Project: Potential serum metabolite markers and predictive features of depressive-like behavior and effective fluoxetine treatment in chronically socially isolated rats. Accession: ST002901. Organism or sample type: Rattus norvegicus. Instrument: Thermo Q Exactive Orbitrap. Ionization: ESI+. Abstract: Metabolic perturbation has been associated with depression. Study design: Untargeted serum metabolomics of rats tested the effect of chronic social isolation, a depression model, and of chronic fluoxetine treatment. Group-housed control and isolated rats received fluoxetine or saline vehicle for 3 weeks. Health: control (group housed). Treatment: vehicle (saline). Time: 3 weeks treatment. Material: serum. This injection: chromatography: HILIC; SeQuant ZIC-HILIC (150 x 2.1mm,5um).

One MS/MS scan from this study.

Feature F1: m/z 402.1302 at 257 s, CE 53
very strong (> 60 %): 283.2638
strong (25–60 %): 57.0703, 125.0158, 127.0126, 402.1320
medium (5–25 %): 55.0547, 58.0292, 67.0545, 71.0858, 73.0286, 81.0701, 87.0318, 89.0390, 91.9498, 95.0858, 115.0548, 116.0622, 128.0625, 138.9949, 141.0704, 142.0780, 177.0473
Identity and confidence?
Unassigned. The spectrum may be mixed.
